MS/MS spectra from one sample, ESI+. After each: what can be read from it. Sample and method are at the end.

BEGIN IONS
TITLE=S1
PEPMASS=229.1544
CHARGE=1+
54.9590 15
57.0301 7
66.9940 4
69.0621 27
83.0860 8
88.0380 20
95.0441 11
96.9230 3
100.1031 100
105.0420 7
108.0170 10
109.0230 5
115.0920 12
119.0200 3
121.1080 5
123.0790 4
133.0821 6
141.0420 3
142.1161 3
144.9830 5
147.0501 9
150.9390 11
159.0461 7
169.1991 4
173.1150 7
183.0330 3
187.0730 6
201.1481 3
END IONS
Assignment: Best ion formula, uncertain: C11H21N2O3+. This scan alone may not settle the call. Much of the strong signal is not assigned to this ion. It comes off at 42.6 min.

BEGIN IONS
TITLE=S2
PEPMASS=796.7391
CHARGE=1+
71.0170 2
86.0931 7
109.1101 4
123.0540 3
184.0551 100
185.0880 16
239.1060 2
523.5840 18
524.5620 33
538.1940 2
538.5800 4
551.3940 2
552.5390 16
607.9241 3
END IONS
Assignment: Best ion formula, uncertain: C49H98NO6+. Much of the strong signal is not assigned to this ion. It comes off at 42.6 min.

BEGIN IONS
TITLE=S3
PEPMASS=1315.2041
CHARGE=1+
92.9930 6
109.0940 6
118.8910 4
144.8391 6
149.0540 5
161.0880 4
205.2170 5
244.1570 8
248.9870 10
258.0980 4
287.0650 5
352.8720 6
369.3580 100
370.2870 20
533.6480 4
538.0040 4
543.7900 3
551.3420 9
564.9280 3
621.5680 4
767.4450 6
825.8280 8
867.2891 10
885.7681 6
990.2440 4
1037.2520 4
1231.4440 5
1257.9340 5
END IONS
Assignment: Probably CE 18:2, C45H76O2, as [2M+NH4]+. Another ion of the same compound would help confirm this. Estimated probability 0.84. It comes off at 42.6 min.
Peaks:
885.7681 = C60H101O4+

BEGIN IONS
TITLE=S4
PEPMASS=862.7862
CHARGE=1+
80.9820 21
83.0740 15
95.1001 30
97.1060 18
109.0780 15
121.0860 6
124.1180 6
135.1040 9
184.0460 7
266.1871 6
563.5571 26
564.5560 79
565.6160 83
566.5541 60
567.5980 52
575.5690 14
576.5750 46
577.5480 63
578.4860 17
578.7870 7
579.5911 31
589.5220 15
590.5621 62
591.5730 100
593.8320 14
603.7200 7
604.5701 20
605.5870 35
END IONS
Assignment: Best ion formula, uncertain: C54H104NO6+. It comes off at 42.6 min.

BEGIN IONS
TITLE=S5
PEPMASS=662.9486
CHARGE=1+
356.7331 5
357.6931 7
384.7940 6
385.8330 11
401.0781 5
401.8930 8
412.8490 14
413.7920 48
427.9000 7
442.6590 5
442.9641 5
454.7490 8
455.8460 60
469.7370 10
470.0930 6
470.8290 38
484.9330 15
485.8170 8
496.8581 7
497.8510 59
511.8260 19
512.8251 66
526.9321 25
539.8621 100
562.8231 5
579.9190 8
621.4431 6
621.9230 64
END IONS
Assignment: Likely inorganic or metal-containing ion. Estimated probability 0.65. It comes off at 42.6 min.

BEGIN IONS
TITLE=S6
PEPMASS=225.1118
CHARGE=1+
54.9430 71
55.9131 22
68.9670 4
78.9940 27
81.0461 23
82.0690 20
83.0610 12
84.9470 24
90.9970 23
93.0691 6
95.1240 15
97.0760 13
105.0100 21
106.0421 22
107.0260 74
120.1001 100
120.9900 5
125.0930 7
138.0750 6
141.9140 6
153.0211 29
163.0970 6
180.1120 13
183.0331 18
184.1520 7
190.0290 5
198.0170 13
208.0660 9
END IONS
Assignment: The ion is C12H17O4+. This scan alone may not settle the call. Much of the strong signal is not assigned to this ion. It comes off at 42.6 min.

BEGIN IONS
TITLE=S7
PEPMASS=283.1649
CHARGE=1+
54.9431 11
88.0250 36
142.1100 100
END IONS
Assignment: Best ion formula, uncertain: C14H23N2O4+. This scan alone may not settle the call. Estimated probability 0.72. It comes off at 42.6 min.
Chance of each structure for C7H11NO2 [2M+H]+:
1-morpholin-4-ylprop-2-en-1-one, C=CC(=O)N1CCOCC1 0.24
none of these 0.76

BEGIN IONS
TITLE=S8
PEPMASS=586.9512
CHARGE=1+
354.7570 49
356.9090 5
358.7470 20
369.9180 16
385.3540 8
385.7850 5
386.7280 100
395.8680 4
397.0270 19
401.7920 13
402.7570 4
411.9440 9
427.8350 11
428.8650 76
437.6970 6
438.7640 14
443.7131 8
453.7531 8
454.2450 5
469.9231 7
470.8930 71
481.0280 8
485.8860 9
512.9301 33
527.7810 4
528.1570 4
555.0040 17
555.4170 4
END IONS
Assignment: Likely inorganic or metal-containing ion. Estimated probability 0.65. It comes off at 42.6 min.

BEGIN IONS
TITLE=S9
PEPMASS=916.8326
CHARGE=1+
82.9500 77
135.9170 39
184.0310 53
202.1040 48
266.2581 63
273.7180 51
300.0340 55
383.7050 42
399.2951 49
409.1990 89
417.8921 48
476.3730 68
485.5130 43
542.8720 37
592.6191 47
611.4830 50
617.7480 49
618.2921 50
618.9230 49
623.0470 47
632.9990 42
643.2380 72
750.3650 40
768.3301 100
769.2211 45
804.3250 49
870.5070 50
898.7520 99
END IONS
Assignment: Best ion formula, uncertain: C58H110NO6+. Much of the strong signal is not assigned to this ion. It comes off at 42.6 min.

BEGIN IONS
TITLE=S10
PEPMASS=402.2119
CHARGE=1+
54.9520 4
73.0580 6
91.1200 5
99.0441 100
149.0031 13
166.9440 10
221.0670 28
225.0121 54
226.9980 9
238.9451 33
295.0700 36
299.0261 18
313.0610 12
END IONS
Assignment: Likely siloxane background ion. This scan alone may not settle the call. Estimated probability 0.93. It comes off at 42.6 min.

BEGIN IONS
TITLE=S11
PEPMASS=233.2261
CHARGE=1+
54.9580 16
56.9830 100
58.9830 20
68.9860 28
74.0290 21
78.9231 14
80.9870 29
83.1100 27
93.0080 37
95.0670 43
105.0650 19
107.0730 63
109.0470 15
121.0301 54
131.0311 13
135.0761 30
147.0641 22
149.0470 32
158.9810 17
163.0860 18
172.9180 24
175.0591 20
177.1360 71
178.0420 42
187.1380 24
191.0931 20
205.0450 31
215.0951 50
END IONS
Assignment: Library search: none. Formula: undetermined. It comes off at 42.6 min.

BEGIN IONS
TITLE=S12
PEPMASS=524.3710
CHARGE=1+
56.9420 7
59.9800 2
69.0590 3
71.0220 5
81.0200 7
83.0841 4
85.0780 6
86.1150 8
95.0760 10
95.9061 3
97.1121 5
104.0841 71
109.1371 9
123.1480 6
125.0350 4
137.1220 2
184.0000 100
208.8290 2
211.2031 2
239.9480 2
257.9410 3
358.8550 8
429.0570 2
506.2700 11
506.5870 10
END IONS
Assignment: Best ion formula, uncertain: C26H55NO7P+. Class: Glycerophospholipids. Estimated probability 0.81. It comes off at 42.6 min.
Peaks:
184.0000 = C3H7NO6P+
125.0350 = C3H10O3P+

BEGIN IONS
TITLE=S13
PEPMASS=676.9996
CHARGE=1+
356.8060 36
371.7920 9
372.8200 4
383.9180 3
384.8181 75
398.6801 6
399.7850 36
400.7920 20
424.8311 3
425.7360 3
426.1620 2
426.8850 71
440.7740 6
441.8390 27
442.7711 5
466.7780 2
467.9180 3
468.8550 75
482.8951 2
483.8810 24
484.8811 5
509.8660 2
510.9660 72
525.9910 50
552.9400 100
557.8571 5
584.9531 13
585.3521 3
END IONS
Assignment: Likely inorganic or metal-containing ion. Estimated probability 0.65. It comes off at 42.6 min.

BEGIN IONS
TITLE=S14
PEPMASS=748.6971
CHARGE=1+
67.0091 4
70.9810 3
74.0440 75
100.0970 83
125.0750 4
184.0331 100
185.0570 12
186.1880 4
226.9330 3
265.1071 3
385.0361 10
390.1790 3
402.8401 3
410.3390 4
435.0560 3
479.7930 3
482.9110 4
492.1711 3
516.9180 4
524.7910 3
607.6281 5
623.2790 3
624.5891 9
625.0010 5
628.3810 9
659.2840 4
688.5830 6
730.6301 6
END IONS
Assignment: Best ion formula, uncertain: C51H90NO2+. Much of the strong signal is not assigned to this ion. It comes off at 42.6 min.

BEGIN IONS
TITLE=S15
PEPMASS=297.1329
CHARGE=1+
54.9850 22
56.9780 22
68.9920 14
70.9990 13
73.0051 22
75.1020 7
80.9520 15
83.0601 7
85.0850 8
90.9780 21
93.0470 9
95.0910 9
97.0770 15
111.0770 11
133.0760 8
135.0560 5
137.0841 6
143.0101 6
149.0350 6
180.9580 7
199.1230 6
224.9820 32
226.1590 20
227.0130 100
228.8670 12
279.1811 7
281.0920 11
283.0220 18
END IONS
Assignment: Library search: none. Formula: undetermined. It comes off at 42.6 min.

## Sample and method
Organism or sample type: Homo sapiens
Instrument: Orbitrap Eclipse
Method: MS/MS in quadrupole linear ion trap
Material: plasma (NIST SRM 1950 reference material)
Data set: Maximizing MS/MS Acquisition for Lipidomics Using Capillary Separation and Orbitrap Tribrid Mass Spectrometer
Tags: lipidomics, nanoLC, tribrid instrument
Repository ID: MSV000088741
